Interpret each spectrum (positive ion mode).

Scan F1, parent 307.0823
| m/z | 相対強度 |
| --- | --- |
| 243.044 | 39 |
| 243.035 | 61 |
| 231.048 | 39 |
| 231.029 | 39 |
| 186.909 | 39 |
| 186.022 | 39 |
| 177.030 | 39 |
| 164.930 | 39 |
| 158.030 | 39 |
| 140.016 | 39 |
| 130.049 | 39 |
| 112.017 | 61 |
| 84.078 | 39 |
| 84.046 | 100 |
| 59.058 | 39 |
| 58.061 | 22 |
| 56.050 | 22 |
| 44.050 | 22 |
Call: Fragments with one fitting formula: 84.046 C4H6NO+, 56.050 C3H6N+, 44.050 C2H6N+. Commonly read as 84.046 (glutamate or glutamine fragment), though other structures fit. tR 9.2 min.

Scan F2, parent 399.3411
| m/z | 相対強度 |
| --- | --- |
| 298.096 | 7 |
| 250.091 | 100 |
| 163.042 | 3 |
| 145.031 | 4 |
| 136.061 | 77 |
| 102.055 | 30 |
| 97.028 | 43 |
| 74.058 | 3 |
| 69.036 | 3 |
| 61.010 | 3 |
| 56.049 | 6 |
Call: Fragments with one fitting formula: 102.055 C4H8NO2+, 56.049 C3H6N+. The spectrum may be mixed. tR 9.5 min.

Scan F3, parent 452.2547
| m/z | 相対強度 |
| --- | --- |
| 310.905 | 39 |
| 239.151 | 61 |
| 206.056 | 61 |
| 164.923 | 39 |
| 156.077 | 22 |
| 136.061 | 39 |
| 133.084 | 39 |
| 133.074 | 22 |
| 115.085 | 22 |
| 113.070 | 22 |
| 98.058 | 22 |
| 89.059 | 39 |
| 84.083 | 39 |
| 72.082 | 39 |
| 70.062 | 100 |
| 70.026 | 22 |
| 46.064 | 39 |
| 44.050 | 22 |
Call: Fragments with one fitting formula: 115.085 C5H11N2O+, 89.059 C4H9O2+, 72.082 C4H10N+, 46.064 C2H8N+, 44.050 C2H6N+. Commonly read as 89.059 (polyethylene glycol unit), though other structures fit. The spectrum may be mixed. tR 9.5 min.

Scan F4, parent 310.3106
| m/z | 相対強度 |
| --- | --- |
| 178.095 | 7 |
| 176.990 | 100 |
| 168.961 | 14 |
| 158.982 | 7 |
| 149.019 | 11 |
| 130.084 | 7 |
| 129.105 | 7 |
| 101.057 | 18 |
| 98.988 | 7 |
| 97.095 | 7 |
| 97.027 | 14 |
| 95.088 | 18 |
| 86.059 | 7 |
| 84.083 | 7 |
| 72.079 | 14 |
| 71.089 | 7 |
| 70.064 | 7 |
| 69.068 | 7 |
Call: Ion formula probably C20H40NO+. This spectrum alone may not be enough to confirm it. Some main peaks are unassigned, so the spectrum may be mixed. The spectrum may be mixed. tR 9.6 min.

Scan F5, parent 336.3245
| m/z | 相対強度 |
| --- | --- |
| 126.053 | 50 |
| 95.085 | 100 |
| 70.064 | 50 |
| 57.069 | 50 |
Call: Ion formula probably C22H42NO+. The spectrum may be mixed. tR 9.6 min.
Peak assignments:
57.069 C4H9+
70.064 C4H8N+
95.085 C7H11+

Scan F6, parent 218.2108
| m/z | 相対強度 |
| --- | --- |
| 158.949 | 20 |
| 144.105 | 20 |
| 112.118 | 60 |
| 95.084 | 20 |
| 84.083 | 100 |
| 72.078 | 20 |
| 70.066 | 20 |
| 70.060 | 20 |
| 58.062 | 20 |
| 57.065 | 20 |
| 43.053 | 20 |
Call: Ion C12H28NO2+, likely [M+H]+ of C12H27NO2; structure open. Some main peaks are unassigned, so the spectrum may be mixed. tR 9.7 min.

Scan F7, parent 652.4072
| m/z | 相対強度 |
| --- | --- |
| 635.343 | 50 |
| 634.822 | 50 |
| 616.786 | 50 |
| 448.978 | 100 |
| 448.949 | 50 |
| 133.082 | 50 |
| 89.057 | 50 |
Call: Ion formula probably C28H62NO15+. A better scan would help confirm this. Some main peaks are unassigned, so the spectrum may be mixed. The spectrum may be mixed. tR 9.7 min.

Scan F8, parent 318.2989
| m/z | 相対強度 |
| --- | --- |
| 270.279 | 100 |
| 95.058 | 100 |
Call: Ion formula probably C18H40NO3+. A better scan would help confirm this. The spectrum may be mixed. tR 9.7 min.
Peak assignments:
270.279 C17H36NO+

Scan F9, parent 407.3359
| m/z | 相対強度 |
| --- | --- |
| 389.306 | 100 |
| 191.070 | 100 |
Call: Ion formula probably C22H47O6+. This ion alone may not settle the call. tR 9.7 min.

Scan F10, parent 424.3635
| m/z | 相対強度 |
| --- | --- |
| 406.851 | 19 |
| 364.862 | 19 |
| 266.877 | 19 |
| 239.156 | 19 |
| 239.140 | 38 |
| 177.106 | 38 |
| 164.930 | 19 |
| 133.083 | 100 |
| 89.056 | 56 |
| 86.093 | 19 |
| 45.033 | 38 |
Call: The ion is C22H50NO6+. A better scan would help confirm this. Some main peaks are unassigned, so the spectrum may be mixed. The spectrum may be mixed. tR 9.7 min.

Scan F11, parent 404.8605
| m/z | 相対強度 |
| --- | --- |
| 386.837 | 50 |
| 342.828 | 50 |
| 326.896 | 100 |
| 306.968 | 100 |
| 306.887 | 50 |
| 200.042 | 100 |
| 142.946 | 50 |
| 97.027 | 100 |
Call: Reads as inorganic or metal-containing ion. tR 9.7 min.

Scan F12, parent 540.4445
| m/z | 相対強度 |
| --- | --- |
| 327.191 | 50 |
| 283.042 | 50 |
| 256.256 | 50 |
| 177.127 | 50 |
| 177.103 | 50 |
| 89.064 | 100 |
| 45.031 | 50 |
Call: The ion is C28H62NO8+. A better scan would help confirm this. The spectrum may be mixed. tR 9.7 min.

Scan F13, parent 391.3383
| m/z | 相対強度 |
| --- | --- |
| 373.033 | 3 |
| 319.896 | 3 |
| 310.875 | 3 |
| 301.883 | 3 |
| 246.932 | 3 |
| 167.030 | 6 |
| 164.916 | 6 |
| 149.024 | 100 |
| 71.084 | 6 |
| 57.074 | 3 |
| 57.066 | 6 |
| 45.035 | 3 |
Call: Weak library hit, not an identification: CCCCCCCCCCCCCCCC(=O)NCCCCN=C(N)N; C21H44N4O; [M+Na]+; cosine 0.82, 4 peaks. Fragments with one fitting formula: 71.084 C5H11+. The spectrum may be mixed. tR 9.7 min.

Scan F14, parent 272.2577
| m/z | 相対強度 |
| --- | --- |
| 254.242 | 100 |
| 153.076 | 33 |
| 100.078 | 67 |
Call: Ion formula probably C16H34NO2+. Some main peaks are unassigned, so the spectrum may be mixed. The spectrum may be mixed. tR 9.8 min.

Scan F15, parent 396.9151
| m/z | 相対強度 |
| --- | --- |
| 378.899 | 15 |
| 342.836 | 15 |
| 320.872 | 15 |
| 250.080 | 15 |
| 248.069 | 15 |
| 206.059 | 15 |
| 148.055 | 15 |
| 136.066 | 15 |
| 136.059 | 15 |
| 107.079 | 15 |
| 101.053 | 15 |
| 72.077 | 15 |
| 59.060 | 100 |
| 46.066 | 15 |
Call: Fragments with one fitting formula: 59.060 C2H7N2+, 46.066 C2H8N+. tR 9.8 min.

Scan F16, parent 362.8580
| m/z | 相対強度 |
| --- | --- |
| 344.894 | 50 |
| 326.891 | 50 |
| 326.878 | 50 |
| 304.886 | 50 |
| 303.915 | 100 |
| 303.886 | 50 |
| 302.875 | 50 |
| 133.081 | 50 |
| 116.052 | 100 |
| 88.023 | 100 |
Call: Reads as inorganic or metal-containing ion. The spectrum may be mixed. tR 9.9 min.

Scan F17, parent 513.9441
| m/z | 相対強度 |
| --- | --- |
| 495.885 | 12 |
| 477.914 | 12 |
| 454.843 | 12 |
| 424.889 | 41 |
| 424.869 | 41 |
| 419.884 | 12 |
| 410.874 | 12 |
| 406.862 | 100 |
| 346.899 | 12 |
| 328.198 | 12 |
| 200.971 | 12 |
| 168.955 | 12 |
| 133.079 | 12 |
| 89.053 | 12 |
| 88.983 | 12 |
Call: Reads as inorganic or metal-containing ion. The spectrum may be mixed. tR 9.9 min.

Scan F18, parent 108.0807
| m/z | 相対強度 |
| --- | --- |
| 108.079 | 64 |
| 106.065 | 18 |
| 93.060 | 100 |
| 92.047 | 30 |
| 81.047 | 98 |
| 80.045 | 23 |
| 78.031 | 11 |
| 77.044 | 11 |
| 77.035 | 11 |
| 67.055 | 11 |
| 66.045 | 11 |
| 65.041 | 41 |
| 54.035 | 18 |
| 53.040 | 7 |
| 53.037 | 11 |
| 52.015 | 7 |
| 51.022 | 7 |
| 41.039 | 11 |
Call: Fragments with one fitting formula: 67.055 C5H7+, 54.035 C3H4N+, 41.039 C3H5+. tR 10.3 min.

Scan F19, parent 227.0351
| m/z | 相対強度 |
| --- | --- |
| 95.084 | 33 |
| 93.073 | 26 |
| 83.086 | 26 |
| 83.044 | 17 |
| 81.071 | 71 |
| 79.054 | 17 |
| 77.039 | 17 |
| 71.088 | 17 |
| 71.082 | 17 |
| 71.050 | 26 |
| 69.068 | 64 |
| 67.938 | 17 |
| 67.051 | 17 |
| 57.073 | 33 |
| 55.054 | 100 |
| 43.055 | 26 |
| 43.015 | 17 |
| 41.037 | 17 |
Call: Fragments with one fitting formula: 71.050 C4H7O+, 55.054 C4H7+, 43.055 C3H7+, 41.037 C3H5+. The spectrum may be mixed. tR 10.4 min.

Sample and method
Sample origin: Homo sapiens
Instrument: ABI Sciex 6600 TripleTOF
Study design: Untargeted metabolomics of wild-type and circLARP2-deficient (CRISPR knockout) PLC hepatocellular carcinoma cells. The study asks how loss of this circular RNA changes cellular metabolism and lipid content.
Genotype: wild type
Strain: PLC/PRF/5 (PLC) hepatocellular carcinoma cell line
Material: Cultured cells
Sample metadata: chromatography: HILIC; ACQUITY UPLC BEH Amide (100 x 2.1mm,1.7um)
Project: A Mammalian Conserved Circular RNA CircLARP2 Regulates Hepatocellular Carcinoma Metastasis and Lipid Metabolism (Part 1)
